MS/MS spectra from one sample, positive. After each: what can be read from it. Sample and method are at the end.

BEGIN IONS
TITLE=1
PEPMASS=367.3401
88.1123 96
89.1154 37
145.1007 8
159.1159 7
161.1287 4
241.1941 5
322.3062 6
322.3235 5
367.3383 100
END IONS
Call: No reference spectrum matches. No confident formula. By mass alone: 159.1159 C12H15+, 145.1007 C11H13+, 88.1123 C5H14N+. Observed at 5.6 min.

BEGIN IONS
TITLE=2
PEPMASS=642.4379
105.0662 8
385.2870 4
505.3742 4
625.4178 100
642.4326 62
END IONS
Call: Tentative composition C37H61N3O4P+. This scan alone may not settle the call. Observed at 5.1 min.

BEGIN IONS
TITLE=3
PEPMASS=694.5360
59.0643 2
74.0965 6
184.0699 1
302.1501 1 C14H25NO4P+
413.2701 3
414.2862 3
415.2736 4
416.2624 1
577.6989 2
579.5220 14
579.5472 5
621.2961 3
694.5375 100 C37H77NO8P+ (precursor)
END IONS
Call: Composition C37H77NO8P+; not identified further. Likely class: Glycerophospholipids. This scan alone may not settle the call. Observed at 5.1 min.

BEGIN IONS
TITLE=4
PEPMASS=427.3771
57.0759 4
81.0681 3
105.0276 2
121.1016 9 C9H13+
139.1117 14 C9H15O+
167.1045 3
185.1156 59 C10H17O3+
255.2469 3
297.2421 10 C18H33O3+
315.2470 11
315.2668 4
324.3232 4
410.4060 11
427.3792 100 C26H51O4+ (precursor)
END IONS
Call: C26H51O4+; most likely C26H50O4 as [M+H]+. No structure assigned. Likely class: Fatty Acyls. This scan alone may not settle the call. Observed at 5.6 min.
Ranked candidates for C26H50O4 [M+H]+: 0.11 Dioctyl sebacate, CCCCCCCCOC(=O)CCCCCCCCC(=O)OCCCCCCCC | 0.08 bis (2ethylhexyl) sebacate, CCCCC(CC)COC(=O)CCCCCCCCC(=O)OCC(CC)CCCC | 0.04 bis(2-ethylhexyl) 2-ethyloctanedioate, CCCCC(CC)COC(=O)CCCCCC(CC)C(=O)OCC(CC)CCCC | 0.77 none of these

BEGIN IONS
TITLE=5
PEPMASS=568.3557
327.0771 6 C18H16O4P+
383.1392 14 C22H24O4P+
439.2032 45 C26H32O4P+
495.2633 39 C30H40O4P+
551.3273 100 C34H48O4P+
568.3528 17 C34H51NO4P+ (precursor)
END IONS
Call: C34H51NO4P+; most likely C34H47O4P as [M+NH4]+. No structure assigned. Observed at 5.6 min.
Ranked candidates for C34H47O4P [M+NH4]+: 0.22 bis(2,4-ditert-butylphenyl) phenyl phosphate, CC(C)(C)c1ccc(OP(=O)(Oc2ccccc2)Oc2ccc(C(C)(C)C)cc2C(C)(C)C)c(C(C)(C)C)c1 | 0.12 CC(C)(C)c1ccc(OP(=O)(Oc2ccc(C(C)(C)C)cc2)Oc2ccc(C(C)(C)C)cc2C(C)(C)C)cc1 (in silico) | 0.66 none of these

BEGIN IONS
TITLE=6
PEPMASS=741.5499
551.5060 1
552.5069 12
558.4863 9
682.4794 20 C36H70NNaO7P+
724.5138 1
741.5527 100 C39H79N2NaO7P+ (precursor)
END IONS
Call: C39H79N2NaO7P+; most likely C39H79N2O7P as [M+Na]+. No structure assigned. This scan alone may not settle the call. Observed at 5.7 min.

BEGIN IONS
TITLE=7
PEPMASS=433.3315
57.0719 4
71.0861 9 C5H11+
85.1011 10 C6H13+
127.1467 5 C9H19+
141.1624 6 C10H21+
149.0213 25
275.1641 6 C17H23O3+
289.1774 7 C18H25O3+
293.1754 4 C17H25O4+
307.1945 2
345.2967 4 C20H41O4+
416.2194 1
416.3690 4
433.3292 100 C27H45O4+ (precursor)
END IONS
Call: Composition C27H45O4+; not identified further. Likely class: Benzene and substituted derivatives. Observed at 5.1 min.

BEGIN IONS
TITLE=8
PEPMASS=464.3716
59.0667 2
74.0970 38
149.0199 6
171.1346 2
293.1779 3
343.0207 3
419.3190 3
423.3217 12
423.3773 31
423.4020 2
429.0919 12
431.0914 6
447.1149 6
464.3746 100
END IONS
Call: Tentative composition C28H50NO4+. This scan alone may not settle the call. Observed at 5.0 min.

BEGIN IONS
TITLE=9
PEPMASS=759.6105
184.0721 19
701.5532 100 C42H79NaO4P+
END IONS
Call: Tentative composition C44H85N2NaO4P+. This scan alone may not settle the call. Observed at 5.4 min.

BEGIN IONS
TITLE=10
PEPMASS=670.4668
119.0854 25 C9H11+
385.2962 5
519.3685 7
533.3563 6
653.4413 100 C40H61O7+
670.4684 44 C40H64NO7+ (precursor)
END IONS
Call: C40H64NO7+; most likely C40H60O7 as [M+NH4]+. No structure assigned. Observed at 5.4 min.
Ranked candidates for C40H60O7 [M+NH4]+: 0.30 CCCCCCCCCCCCCCCCCC(=O)OCC(O)C1OC(c2ccc(C)cc2)OC2COC(c3ccc(C)cc3)OC21 | 0.03 CCCCCCCCCCCCCCCCCC(=O)OCC(O)C1OC(c2ccc(C)c(C)c2)OC2COC(c3ccccc3)OC21 (in silico) | 0.03 CCCCCCCCCCCCCCCC(=O)OCC(O)C1OC(c2ccc(CC)cc2)OC2COC(c3ccc(CC)cc3)OC21 (in silico) | 0.64 none of these

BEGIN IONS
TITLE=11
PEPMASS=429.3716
149.0961 2 C10H13O+
163.1093 3
165.0902 14 C10H13O2+
175.1099 1 C12H15O+
177.0881 1
191.1088 3
201.1273 2 C14H17O+
205.1217 3 C13H17O2+
219.1378 2 C14H19O2+
233.1445 1
247.1693 1 C16H23O2+
383.3315 4 C27H43O+
401.3409 1 C27H45O2+
429.3742 100 C29H49O2+ (precursor)
END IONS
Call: Composition C29H49O2+; not identified further. Likely class: Prenol lipids. This scan alone may not settle the call. Observed at 5.5 min.
Ranked candidates for C29H48O2 [M+H]+: 0.24 Cc1c(C)c2c(c(C)c1O)C=CC(C)(CCCC(C)CCCC(C)CCCC(C)C)O2 | 0.04 C=C(C)C(CCC(C)CCCC(C)C)CCC1(C)CCc2c(C)c(O)c(C)c(C)c2O1 | 0.72 none of these

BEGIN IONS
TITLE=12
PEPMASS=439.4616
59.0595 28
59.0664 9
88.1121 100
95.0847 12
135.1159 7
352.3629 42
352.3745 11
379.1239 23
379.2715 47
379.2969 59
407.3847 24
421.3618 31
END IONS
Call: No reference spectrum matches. No confident formula. By mass alone: 135.1159 C10H15+, 95.0847 C7H11+, 88.1121 C5H14N+, 59.0595 C2H7N2+. Observed at 5.3 min.

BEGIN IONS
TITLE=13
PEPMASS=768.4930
184.0719 10
577.5226 14
578.5183 25
579.5248 100
625.5198 74
627.5356 10
709.4189 22 C37H67KO8P+
751.5385 24
END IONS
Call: Tentative composition C40H76KNO8P+. Another ion of the same compound would help confirm this. Observed at 5.8 min.

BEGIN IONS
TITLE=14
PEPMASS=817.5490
217.1571 14 C15H21O+
219.1732 62 C15H23O+
260.1625 4 C16H22NO2+
346.1751 16 C18H24N3O4+
564.3432 61 C33H46N3O5+
632.3300 21 C36H46N3O7+
688.3954 30 C40H54N3O7+
744.4565 17 C44H62N3O7+
782.5107 28 C48H68N3O6+
817.5464 100 C48H73N4O7+ (precursor)
END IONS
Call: C48H73N4O7+; most likely C48H69N3O7 as [M+NH4]+. No structure assigned. Likely class: Benzene and substituted derivatives. Observed at 5.3 min.
Ranked candidates for C48H69N3O7 [M+NH4]+: 0.12 CC(C)(C)c1cc(Cn2c(=O)n(Cc3cc(C(C)(C)C)c(O)c(C(C)(C)C)c3)c(=O)n(C(O)c3cc(C(C)(C)C)c(O)c(C(C)(C)C)c3)c2=O)cc(C(C)(C)C)c1O (in silico) | 0.04 CC(C)(C)c1cc(Cn2c(=O)n(Cc3cc(C(C)(C)C)c(O)c(C(C)(C)C)c3)c(=O)n(Cc3cc(C(C)(C)C)c(O)c(C(C)(C)CO)c3)c2=O)cc(C(C)(C)C)c1O (in silico) | 0.84 none of these

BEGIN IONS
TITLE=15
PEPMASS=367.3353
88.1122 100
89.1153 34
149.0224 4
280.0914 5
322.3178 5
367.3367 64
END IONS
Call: Tentative composition C27H43+. Another ion of the same compound would help confirm this. Some main peaks are unassigned, so the spectrum may be mixed. Observed at 5.4 min.

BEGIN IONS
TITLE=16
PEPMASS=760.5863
184.0719 15 C5H15NO4P+
575.5040 64
760.5845 100 C42H83NO8P+ (precursor)
END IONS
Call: Tentative composition C42H83NO8P+. Observed at 5.5 min.

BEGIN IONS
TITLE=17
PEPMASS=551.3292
327.0760 12 C18H16O4P+
383.1378 24 C22H24O4P+
439.2036 61 C26H32O4P+
495.2621 45 C30H40O4P+
551.3259 100 C34H48O4P+ (precursor)
END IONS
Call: [M+H]+ of C34H47O4P; best candidate, uncertain: bis(2,4-ditert-butylphenyl) phenyl phosphate, CC(C)(C)c1ccc(OP(=O)(Oc2ccccc2)Oc2ccc(C(C)(C)C)cc2C(C)(C)C)c(C(C)(C)C)c1. Likely class: Organic phosphoric acids and derivatives. Observed at 5.6 min.
Ranked candidates for C34H47O4P [M+H]+: 0.55 bis(2,4-ditert-butylphenyl) phenyl phosphate, CC(C)(C)c1ccc(OP(=O)(Oc2ccccc2)Oc2ccc(C(C)(C)C)cc2C(C)(C)C)c(C(C)(C)C)c1 | 0.45 none of these

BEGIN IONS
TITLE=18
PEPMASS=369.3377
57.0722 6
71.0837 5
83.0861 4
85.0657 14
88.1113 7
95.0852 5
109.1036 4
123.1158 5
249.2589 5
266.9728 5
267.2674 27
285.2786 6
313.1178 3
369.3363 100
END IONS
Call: Tentative composition C23H45O3+. This scan alone may not settle the call. Observed at 5.6 min.

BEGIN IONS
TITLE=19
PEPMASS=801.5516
219.1738 100 C15H23O+
728.4576 5 C44H62N3O6+
784.5294 29
801.5533 95 C48H73N4O6+ (precursor)
END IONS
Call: [M+NH4]+ of C48H69N3O6; best candidate, uncertain: Irganox 3114, CC(C)(C)c1cc(Cn2c(=O)n(Cc3cc(C(C)(C)C)c(O)c(C(C)(C)C)c3)c(=O)n(Cc3cc(C(C)(C)C)c(O)c(C(C)(C)C)c3)c2=O)cc(C(C)(C)C)c1O. Likely class: Benzene and substituted derivatives. Observed at 5.5 min.
Ranked candidates for C48H69N3O6 [M+NH4]+: 0.66 Irganox 3114, CC(C)(C)c1cc(Cn2c(=O)n(Cc3cc(C(C)(C)C)c(O)c(C(C)(C)C)c3)c(=O)n(Cc3cc(C(C)(C)C)c(O)c(C(C)(C)C)c3)c2=O)cc(C(C)(C)C)c1O | 0.34 none of these

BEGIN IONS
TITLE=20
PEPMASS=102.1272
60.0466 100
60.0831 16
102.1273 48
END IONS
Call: Tentative composition C6H16N+. Observed at 5.3 min.

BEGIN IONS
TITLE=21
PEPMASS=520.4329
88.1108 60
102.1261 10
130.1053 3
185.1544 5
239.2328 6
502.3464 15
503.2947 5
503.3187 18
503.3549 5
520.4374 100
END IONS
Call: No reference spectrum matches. No confident formula. By mass alone: 102.1261 C6H16N+, 88.1108 C5H14N+. Observed at 5.1 min.

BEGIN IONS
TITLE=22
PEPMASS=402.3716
147.1165 5 C11H15+
149.1305 5
203.1787 7 C15H23+
255.2116 4
285.2632 7
367.3367 100 C27H43+
385.3445 15 C27H45O+
402.3707 15 C27H48NO+ (precursor)
END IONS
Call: Composition C27H48NO+; not identified further. Likely class: Steroids and steroid derivatives. This scan alone may not settle the call. Observed at 5.4 min.

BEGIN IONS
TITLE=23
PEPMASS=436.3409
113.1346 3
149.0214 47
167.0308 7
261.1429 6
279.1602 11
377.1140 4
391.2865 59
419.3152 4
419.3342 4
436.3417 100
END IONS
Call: Composition C26H46NO4+; not identified further. This scan alone may not settle the call. Observed at 5.4 min.

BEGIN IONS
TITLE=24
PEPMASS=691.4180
301.1390 28 C16H22NaO4+
413.2659 100
691.4156 46 C40H60NaO8+ (precursor)
END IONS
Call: Composition C40H60NaO8+; not identified further. This scan alone may not settle the call. Observed at 5.3 min.

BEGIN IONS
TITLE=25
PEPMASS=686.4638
149.0228 25 C8H5O3+
167.0351 7
205.0833 6
279.1582 33 C16H23O4+
391.2820 100 C24H39O4+
408.3087 4 C24H42NO4+
545.4544 12 C35H61O4+
645.3490 5
686.4559 24 C40H64NO8+ (precursor)
END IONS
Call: Tentative composition C40H64NO8+. Another ion of the same compound would help confirm this. Observed at 5.4 min.

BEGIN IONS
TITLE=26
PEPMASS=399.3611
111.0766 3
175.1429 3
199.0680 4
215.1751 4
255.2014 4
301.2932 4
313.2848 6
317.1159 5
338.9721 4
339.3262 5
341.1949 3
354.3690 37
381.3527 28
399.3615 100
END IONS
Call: Tentative composition C28H47O+. Observed at 5.0 min.

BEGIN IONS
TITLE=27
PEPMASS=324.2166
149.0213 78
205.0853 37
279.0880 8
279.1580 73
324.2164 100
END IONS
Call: Tentative composition C18H30NO4+. This scan alone may not settle the call. Observed at 5.5 min.

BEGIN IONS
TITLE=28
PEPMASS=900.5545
531.2233 1
601.5220 21
603.5340 11
695.5093 1
715.6674 1
717.4871 9
841.4819 9 C42H75NaO13P+
883.7840 3
900.5511 100 C45H84NNaO13P+ (precursor)
END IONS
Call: Tentative composition C45H84NNaO13P+. Another ion of the same compound would help confirm this. Observed at 5.8 min.

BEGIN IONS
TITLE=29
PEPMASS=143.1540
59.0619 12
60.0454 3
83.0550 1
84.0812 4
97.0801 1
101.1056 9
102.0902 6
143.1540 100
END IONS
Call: Tentative composition C8H19N2+. This scan alone may not settle the call. Observed at 5.1 min.

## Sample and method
Organism: Mus musculus
Material: sciatic nerve
Time: 24 weeks of age
Treatment: high-fat diet, diet reversed to control
Strain: C57BL/6
Data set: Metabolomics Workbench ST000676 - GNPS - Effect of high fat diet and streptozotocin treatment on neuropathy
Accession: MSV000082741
